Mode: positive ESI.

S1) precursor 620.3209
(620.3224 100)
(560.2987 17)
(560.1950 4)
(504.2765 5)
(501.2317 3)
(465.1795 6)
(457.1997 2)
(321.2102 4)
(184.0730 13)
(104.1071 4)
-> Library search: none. No confident formula. Losses from the precursor: C2H4O2 to 560.2987. Fragments with one fitting formula: 104.1071 C5H14NO+. RT 114 s.

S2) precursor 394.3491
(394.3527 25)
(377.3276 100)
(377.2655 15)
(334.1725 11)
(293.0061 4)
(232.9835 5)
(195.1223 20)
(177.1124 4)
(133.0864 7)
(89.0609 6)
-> Likely formula C21H44O5 ([M+NH4]+, ion C21H48NO5+). RT 114 s.
Structure candidates for C21H44O5 [M+NH4]+, most likely first: 2-[2-[2-(2-tridecoxyethoxy)ethoxy]ethoxy]ethanol, CCCCCCCCCCCCCOCCOCCOCCOCCO (0.25); 2-[2-[2-[2-(11-methyldodecoxy)ethoxy]ethoxy]ethoxy]ethanol, CC(C)CCCCCCCCCCOCCOCCOCCOCCO (0.03); other (0.72)
Fragment ions: 394.3527: precursor; 377.3276: C21H45O5+ loss of NH3; 195.1223: C8H19O5+

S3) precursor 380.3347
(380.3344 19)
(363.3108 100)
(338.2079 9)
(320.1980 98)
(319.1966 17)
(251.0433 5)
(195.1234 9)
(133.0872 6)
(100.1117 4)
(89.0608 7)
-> Tentative composition C20H46NO5+. A better scan would help confirm this. RT 120 s.

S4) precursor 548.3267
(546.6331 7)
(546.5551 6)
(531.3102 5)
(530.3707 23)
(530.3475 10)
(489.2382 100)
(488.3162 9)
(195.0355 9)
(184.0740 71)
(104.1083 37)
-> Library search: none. Tentative formulas, best first: C27H52NO6P2+ 0.23; C32H48NNaO3P+ 0.10. Fragments with one fitting formula: 104.1083 C5H14NO+. RT 121 s.

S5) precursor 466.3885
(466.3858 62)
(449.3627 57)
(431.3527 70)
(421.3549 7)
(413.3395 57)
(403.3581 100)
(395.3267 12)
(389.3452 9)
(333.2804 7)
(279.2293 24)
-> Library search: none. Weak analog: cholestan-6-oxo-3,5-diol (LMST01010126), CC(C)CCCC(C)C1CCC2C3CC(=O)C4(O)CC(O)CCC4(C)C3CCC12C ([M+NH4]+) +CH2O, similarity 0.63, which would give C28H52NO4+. Tentative formulas, best first: C28H52NO4+ 0.90. If C28H52NO4+: main product ions: 449.3627 C28H49O4+, 431.3527 C28H47O3+, 413.3395 C28H45O2+, 403.3581 C27H47O2+, 333.2804 C22H37O2+. Losses from the precursor: NH3 to 449.3627, H2O + NH3 to 431.3527. RT 122 s.

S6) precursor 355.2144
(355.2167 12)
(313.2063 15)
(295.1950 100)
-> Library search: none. No confident formula. Losses from the precursor: C2H2O to 313.2063, C2H4O2 to 295.1950. RT 140 s.

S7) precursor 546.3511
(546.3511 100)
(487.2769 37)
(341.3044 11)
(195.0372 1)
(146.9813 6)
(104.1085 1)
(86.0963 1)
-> Composition C26H54NNaO7P+; not identified further. This ion alone may not settle the call. RT 141 s.

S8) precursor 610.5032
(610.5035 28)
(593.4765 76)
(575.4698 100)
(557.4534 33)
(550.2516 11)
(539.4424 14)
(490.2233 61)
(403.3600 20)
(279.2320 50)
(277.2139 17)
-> Likely formula C36H64O6 ([M+NH4]+, ion C36H68NO6+). A better scan would help confirm this. RT 141 s.
Fragment ions: 610.5035: precursor; 593.4765: C36H65O6+ loss of NH3; 575.4698: C36H63O5+ loss of H2O + NH3; 403.3600: C27H47O2+; 279.2320: C18H31O2+

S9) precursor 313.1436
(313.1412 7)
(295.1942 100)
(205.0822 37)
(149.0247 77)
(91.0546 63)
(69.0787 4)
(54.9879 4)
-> Tentative composition C19H21O4+. A better scan would help confirm this. RT 142 s.
Fragment ions: 313.1412: precursor; 149.0247: C8H5O3+; 91.0546: C7H7+

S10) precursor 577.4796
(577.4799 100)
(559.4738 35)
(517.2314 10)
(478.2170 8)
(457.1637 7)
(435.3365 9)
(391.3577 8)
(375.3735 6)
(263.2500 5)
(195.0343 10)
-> Composition C36H65O5+; not identified further. A better scan would help confirm this. RT 143 s.

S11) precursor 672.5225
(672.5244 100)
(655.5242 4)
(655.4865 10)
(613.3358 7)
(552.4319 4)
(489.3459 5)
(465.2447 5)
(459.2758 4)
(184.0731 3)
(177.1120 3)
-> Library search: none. No confident formula. RT 144 s.

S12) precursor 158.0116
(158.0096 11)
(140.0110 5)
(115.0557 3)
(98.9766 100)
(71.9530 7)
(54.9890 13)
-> Likely inorganic or metal-containing ion. RT 145 s.

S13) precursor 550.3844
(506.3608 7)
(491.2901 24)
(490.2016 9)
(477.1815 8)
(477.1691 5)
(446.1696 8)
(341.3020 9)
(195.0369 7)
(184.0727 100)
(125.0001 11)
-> Likely the lipid LPC 20:1 (C28H56NO7P, [M+H]+). RT 147 s.
Fragment ions: 506.3608: C26H53NO6P+ loss of C2H4O; 184.0727: C5H15NO4P+; 125.0001: C2H6O4P+

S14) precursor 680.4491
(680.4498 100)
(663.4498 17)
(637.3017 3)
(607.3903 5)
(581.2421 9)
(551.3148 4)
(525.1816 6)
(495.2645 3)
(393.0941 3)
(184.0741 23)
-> A weak lead: PC 26:1;O2, C34H66NO10P, [M+H]+. RT 159 s.
Fragment ions: 680.4498: precursor; 184.0741: C5H15NO4P+

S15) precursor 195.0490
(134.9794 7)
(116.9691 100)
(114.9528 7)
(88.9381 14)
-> Likely inorganic or metal-containing ion. RT 162 s.

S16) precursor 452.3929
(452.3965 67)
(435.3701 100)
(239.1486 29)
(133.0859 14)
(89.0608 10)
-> [M+NH4]+ of C24H50O6; a weak lead is CCCCCCCCCCCCCCOCCOCCOCCOCCOCCO or something close to it. RT 163 s.
Structure candidates for C24H50O6 [M+NH4]+, most likely first: CCCCCCCCCCCCCCOCCOCCOCCOCCOCCO (0.63); other (0.37)
Fragment ions: 452.3965: precursor; 435.3701: C24H51O6+ loss of NH3; 239.1486: C10H23O6+

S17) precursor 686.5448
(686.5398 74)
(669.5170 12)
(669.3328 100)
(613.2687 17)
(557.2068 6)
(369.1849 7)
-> Composition C35H76NO11+; not identified further. Some main peaks are unassigned, so the spectrum may be mixed. RT 171 s.

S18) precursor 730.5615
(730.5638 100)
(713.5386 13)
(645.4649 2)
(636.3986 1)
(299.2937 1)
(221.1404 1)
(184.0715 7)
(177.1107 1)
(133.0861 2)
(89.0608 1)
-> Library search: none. No confident formula. Losses from the precursor: NH3 to 713.5386. Fragments with one fitting formula: 89.0608 C4H9O2+. RT 172 s.

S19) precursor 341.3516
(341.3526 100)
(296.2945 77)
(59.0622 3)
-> Likely formula C21H44N2O ([M+H]+, ion C21H45N2O+). RT 173 s.
Structure candidates for C21H44N2O [M+H]+, most likely first: N-[3-(dimethylamino)propyl]hexadecanamide, CCCCCCCCCCCCCCCC(=O)NCCCN(C)C (0.46); other (0.54)
Fragment ions: 341.3526: precursor; 296.2945: C19H38NO+ loss of C2H7N

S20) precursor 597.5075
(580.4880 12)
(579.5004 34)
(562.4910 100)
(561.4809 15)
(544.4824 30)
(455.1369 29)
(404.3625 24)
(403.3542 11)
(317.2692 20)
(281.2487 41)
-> Tentative composition C36H69O6+. This ion alone may not settle the call. RT 175 s.

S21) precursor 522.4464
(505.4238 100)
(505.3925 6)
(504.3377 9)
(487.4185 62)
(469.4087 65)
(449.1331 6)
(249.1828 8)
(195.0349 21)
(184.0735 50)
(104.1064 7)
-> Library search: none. No confident formula. Losses from the precursor: NH3 to 505.4238. Fragments with one fitting formula: 104.1064 C5H14NO+. RT 177 s.

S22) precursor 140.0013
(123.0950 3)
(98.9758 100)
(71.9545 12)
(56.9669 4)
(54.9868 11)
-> Likely inorganic or metal-containing ion. RT 178 s.

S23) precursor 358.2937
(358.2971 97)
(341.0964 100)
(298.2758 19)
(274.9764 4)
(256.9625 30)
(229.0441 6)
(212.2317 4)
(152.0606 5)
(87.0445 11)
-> Tentative composition C20H40NO4+. The call may need more than this one scan. Some main peaks are unassigned, so the spectrum may be mixed. RT 178 s.

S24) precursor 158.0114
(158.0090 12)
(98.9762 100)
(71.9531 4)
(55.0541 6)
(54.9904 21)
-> Likely inorganic or metal-containing ion. RT 180 s.

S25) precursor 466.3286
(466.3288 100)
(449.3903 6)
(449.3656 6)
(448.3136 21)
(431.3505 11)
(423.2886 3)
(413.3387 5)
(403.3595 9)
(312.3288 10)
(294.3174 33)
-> Composition C23H49NO6P+; not identified further. A better scan would help confirm this. RT 181 s.

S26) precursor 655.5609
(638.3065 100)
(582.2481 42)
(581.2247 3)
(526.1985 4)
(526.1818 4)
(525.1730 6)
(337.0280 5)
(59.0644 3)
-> Tentative composition C38H75N2O6+. This ion alone may not settle the call. Some main peaks are unassigned, so the spectrum may be mixed. RT 187 s.

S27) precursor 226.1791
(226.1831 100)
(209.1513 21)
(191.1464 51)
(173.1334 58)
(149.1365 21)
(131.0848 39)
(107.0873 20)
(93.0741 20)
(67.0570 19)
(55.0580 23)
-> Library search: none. No confident formula. RT 188 s.

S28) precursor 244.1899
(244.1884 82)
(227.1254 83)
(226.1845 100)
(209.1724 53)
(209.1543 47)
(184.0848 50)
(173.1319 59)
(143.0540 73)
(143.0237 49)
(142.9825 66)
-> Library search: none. No confident formula. Losses from the precursor: H2O + NH3 to 209.1543. RT 188 s.

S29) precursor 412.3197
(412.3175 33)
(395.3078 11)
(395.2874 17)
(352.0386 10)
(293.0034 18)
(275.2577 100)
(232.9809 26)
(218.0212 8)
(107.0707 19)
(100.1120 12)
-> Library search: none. No confident formula. Fragments with one fitting formula: 107.0707 C4H11O3+, 100.1120 C6H14N+. RT 191 s.

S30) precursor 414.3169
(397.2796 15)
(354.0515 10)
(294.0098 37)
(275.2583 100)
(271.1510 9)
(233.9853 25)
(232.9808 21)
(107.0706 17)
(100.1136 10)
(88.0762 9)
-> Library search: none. No confident formula. Fragments with one fitting formula: 107.0706 C4H11O3+, 88.0762 C4H10NO+. RT 191 s.

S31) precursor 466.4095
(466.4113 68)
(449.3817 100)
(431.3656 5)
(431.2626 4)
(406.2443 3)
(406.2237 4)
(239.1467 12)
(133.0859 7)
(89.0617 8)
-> Tentative composition C25H56NO6+. The call may need more than this one scan. RT 192 s.
Structure candidates for C25H52O6 [M+NH4]+, most likely first: CCCCCCCCCCCCCCCOCCOCCOCCOCCOCCO (0.29); other (0.71)
Fragment ions: 466.4113: precursor; 449.3817: C25H53O6+ loss of NH3

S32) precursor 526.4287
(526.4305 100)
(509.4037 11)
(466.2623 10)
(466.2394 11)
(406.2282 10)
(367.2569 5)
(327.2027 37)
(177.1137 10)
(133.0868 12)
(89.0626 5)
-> Tentative composition C27H60NO8+. A better scan would help confirm this. RT 192 s.
Fragment ions: 526.4305: precursor; 509.4037: C27H57O8+ loss of NH3; 327.2027: C14H31O8+

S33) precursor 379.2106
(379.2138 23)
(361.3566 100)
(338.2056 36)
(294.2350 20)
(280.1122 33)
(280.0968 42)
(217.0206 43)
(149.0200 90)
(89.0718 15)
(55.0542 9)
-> Tentative composition C21H31O6+. A better scan would help confirm this. Some main peaks are unassigned, so the spectrum may be mixed. RT 198 s.

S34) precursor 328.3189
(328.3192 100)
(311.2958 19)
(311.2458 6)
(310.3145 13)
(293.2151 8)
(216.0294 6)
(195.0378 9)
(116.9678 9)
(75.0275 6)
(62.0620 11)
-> Tentative composition C20H42NO2+. RT 201 s.

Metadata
Organism: Homo sapiens
This injection: treatment: electroconvulsive therapy; material: blood plasma; clinical group: treatment-resistant depression; time: baseline before first ECT; method: QTOF positive mode
Dataset: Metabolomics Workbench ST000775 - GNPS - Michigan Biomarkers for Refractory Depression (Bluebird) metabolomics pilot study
